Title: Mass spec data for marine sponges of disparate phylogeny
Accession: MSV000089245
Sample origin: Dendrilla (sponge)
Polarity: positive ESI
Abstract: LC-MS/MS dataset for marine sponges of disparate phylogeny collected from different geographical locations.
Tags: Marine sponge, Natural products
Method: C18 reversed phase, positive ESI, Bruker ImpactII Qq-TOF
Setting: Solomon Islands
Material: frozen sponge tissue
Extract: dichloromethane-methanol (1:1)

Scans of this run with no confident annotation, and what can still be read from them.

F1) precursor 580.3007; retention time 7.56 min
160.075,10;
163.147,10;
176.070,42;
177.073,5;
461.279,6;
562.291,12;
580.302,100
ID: Ion formula probably C33H38N7O3+.
Peak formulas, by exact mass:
- 160.075 = C10H10NO+
- 163.147 = C12H19+
- 176.070 = C10H10NO2+
- 562.291 = C33H36N7O2+
- 580.302 = C33H38N7O3+ (precursor)

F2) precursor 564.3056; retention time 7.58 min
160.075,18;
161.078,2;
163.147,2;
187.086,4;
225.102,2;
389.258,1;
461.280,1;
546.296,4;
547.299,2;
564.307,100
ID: Ion formula probably C32H42N3O6+.
Peak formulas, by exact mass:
- 160.075 = C10H10NO+
- 163.147 = C12H19+
- 187.086 = C11H11N2O+
- 225.102 = C14H13N2O+
- 389.258 = C26H33N2O+
- 461.280 = C29H37N2O3+
- 546.296 = C32H40N3O5+
- 564.307 = C32H42N3O6+ (precursor)

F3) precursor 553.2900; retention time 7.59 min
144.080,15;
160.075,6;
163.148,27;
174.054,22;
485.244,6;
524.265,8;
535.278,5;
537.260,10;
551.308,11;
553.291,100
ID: Ion formula probably C31H41N2O7+.
Peak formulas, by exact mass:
- 144.080 = C10H10N+
- 160.075 = C10H10NO+
- 163.148 = C12H19+
- 174.054 = C10H8NO2+
- 485.244 = C30H33N2O4+
- 524.265 = C30H38NO7+
- 535.278 = C31H39N2O6+
- 537.260 = C30H37N2O7+
- 553.291 = C31H41N2O7+ (precursor)

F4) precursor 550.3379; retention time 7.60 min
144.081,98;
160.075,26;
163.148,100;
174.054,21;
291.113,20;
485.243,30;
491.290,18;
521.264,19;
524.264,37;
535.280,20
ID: Small ions: 163.148 C12H19+, 144.081 C10H10N+.

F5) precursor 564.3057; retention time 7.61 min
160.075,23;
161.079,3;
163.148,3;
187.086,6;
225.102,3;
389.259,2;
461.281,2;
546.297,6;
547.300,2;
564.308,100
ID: Ion formula probably C32H42N3O6+.
Peak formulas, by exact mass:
- 160.075 = C10H10NO+
- 163.148 = C12H19+
- 187.086 = C11H11N2O+
- 225.102 = C14H13N2O+
- 389.259 = C26H33N2O+
- 461.281 = C29H37N2O3+
- 546.297 = C32H40N3O5+
- 564.308 = C32H42N3O6+ (precursor)

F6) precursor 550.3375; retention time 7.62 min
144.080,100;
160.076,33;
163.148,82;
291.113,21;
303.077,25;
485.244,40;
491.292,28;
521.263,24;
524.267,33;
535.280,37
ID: Small ions: 163.148 C12H19+, 144.080 C10H10N+.

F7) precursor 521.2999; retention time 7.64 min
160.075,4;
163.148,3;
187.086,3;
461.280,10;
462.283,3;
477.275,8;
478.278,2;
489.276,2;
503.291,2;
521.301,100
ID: Precursor loses H2O to 503.291, CH4O to 489.276, C2H4O2 to 461.280. Ranked ion formulas (unconfirmed): C31H41N2O5+ (93% of fragment height). If right, neutral C31H40N2O5, [M+H]+. Under C31H41N2O5+: main product ions: 503.291 C31H39N2O4+, 489.276 C30H37N2O4+, 477.275 C29H37N2O4+, 461.280 C29H37N2O3+, 187.086 C11H11N2O+, 163.148 C12H19+, 160.075 C10H10NO+.

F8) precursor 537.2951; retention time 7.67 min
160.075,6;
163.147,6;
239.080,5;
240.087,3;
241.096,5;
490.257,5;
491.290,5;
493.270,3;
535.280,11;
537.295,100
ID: Precursor loses CH2O2 to 491.290. Ranked ion formulas (unconfirmed): C31H41N2O6+ (100% of fragment height). If right, neutral C31H40N2O6, [M+H]+. Under C31H41N2O6+: assigned ions: 493.270 C29H37N2O5+, 491.290 C30H39N2O4+, 490.257 C30H36NO5+, 241.096 C14H13N2O2+, 240.087 C11H14NO5+, 239.080 C14H11N2O2+, 163.147 C12H19+, 160.075 C10H10NO+.

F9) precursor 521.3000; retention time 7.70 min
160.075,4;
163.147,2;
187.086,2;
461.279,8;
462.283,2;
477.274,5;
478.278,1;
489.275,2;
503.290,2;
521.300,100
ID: Precursor loses H2O to 503.290, CH4O to 489.275, C2H4O2 to 461.279.

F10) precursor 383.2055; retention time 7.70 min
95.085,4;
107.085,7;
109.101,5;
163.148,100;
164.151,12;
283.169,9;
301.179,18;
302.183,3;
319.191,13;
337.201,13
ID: Ion C20H31O7+, likely [M+H]+ of C20H30O7; structure open.
Peak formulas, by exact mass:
- 107.085 = C8H11+
- 109.101 = C8H13+
- 163.148 = C12H19+
- 283.169 = C19H23O2+
- 301.179 = C19H25O3+
- 319.191 = C19H27O4+
- 337.201 = C19H29O5+

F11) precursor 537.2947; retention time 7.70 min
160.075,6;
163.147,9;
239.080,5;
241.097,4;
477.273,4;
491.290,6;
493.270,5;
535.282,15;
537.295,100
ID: Ion formula probably C31H41N2O6+. This ion alone may not settle the call.
Peak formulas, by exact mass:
- 160.075 = C10H10NO+
- 163.147 = C12H19+
- 239.080 = C14H11N2O2+
- 241.097 = C14H13N2O2+
- 477.273 = C29H37N2O4+
- 491.290 = C30H39N2O4+
- 493.270 = C29H37N2O5+
- 537.295 = C31H41N2O6+ (precursor)

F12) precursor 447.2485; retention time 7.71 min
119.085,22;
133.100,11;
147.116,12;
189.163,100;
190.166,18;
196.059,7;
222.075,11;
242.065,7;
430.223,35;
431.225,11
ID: Precursor loses NH3 to 430.223. Ranked ion formulas (unconfirmed): C24H35N2O6+ (94% of fragment height); C22H36N2NaO6+ (100% of fragment height). Under C24H35N2O6+: fragment formulas: 430.223 C24H32NO6+, 242.065 C10H12NO6+, 222.075 C11H12NO4+, 196.059 C9H10NO4+, 189.163 C14H21+, 147.116 C11H15+, 133.100 C10H13+, 119.085 C9H11+.

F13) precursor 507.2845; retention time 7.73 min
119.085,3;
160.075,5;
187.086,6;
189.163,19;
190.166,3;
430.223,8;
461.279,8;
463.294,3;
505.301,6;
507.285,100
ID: Precursor loses CO2 to 463.294, CH2O2 to 461.279. Small ions: 119.085 C9H11+.

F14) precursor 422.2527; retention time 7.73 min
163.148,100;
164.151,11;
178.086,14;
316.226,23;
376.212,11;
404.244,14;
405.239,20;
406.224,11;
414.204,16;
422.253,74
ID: Ion formula probably C23H36NO6+.
Peak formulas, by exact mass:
- 163.148 = C12H19+
- 178.086 = C10H12NO2+
- 316.226 = C20H30NO2+
- 376.212 = C21H30NO5+
- 404.244 = C23H34NO5+
- 406.224 = C22H32NO6+
- 422.253 = C23H36NO6+ (precursor)

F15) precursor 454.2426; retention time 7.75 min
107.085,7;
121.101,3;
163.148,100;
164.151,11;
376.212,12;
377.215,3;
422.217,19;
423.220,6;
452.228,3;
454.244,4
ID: Precursor loses CH4O to 422.217. Small ions: 163.148 C12H19+, 107.085 C8H11+.
